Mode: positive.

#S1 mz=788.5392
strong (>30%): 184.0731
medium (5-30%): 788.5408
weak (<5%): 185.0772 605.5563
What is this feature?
Probably PS 36:2, C42H78NO10P, as [M+H]+. Elutes at 524 s.
Peak formulas, by exact mass: 788.5408 C42H79NO10P+ (precursor); 184.0731 C5H15NO4P+

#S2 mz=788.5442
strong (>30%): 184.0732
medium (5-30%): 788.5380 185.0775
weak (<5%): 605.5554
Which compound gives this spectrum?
Probably PS 36:2, C42H78NO10P, as [M+H]+. Elutes at 526 s.
Peak formulas, by exact mass: 788.5380 C42H79NO10P+ (precursor); 184.0732 C5H15NO4P+

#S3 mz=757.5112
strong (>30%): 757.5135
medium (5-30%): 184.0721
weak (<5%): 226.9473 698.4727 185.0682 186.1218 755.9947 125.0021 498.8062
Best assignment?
Tentatively the lipid PS O-34:5 (C40H70NO9P, [M+NH4]+). This scan alone may not settle the call. Elutes at 559 s.
Peak formulas, by exact mass: 757.5135 C40H74N2O9P+ (precursor); 698.4727 C38H69NO8P+; 185.0682 C4H14N2O4P+; 184.0721 C5H15NO4P+

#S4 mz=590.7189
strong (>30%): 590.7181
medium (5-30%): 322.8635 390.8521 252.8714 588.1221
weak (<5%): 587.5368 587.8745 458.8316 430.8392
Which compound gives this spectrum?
Reads as inorganic or metal-containing ion. Elutes at 562 s.

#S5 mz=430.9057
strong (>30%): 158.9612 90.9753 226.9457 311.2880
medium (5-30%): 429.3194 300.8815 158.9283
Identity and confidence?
Reads as inorganic or metal-containing ion. Elutes at 572 s.

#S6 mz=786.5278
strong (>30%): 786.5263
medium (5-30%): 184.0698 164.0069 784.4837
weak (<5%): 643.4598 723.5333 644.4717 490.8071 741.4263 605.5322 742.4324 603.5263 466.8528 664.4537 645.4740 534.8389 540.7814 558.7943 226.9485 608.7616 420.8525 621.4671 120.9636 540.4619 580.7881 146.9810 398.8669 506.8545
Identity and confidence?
Tentative composition C42H77NO10P+. This scan alone may not settle the call. Elutes at 572 s.

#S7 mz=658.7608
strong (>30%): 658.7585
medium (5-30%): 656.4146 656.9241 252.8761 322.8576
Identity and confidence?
Reads as inorganic or metal-containing ion. Elutes at 576 s.

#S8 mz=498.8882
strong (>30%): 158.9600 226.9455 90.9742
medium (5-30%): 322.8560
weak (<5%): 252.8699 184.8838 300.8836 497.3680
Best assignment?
Reads as inorganic or metal-containing ion. Elutes at 586 s.

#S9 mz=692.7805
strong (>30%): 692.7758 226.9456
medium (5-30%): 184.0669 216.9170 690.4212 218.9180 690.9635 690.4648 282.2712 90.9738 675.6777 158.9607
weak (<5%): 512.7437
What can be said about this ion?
Reads as inorganic or metal-containing ion. Elutes at 587 s.

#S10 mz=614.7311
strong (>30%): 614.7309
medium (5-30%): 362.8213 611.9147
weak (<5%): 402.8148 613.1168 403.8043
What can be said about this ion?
Reads as inorganic or metal-containing ion. Elutes at 588 s.

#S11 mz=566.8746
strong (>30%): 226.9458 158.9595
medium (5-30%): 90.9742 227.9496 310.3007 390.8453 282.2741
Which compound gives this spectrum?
Reads as inorganic or metal-containing ion. Elutes at 594 s.

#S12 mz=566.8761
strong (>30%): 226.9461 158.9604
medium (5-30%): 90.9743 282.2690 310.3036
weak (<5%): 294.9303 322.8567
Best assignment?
Reads as inorganic or metal-containing ion. Elutes at 596 s.

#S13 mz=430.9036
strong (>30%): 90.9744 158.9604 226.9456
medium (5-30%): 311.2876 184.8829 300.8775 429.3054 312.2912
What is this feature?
Reads as inorganic or metal-containing ion. This scan alone may not settle the call. Elutes at 603 s.

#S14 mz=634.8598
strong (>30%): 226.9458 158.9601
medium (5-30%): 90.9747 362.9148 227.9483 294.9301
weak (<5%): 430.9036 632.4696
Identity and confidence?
Reads as inorganic or metal-containing ion. Elutes at 607 s.

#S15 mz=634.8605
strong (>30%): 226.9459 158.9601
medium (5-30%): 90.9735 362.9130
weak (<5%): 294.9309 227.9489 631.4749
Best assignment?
Reads as inorganic or metal-containing ion. Elutes at 616 s.

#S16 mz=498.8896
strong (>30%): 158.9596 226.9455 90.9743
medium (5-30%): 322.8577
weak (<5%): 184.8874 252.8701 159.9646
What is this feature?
Reads as inorganic or metal-containing ion. Elutes at 619 s.

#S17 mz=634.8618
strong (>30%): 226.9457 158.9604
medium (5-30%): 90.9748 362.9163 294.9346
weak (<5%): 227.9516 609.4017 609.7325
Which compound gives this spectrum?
Reads as inorganic or metal-containing ion. Elutes at 627 s.

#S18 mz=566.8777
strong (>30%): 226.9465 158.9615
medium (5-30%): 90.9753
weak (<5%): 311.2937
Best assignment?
Reads as inorganic or metal-containing ion. Elutes at 629 s.

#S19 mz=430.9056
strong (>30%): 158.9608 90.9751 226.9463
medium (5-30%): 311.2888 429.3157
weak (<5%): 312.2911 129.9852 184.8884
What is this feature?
Reads as inorganic or metal-containing ion. Elutes at 636 s.

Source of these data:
Species: Mus musculus
MS platform: impact
Preparation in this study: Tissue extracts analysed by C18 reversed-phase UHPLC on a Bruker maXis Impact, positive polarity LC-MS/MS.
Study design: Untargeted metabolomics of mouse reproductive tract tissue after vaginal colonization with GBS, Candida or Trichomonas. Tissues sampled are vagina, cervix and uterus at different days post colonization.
Method: C18 RP-UHPLC positive maXis Impact
Material: vagina
Treatment: Candida colonization
Accession: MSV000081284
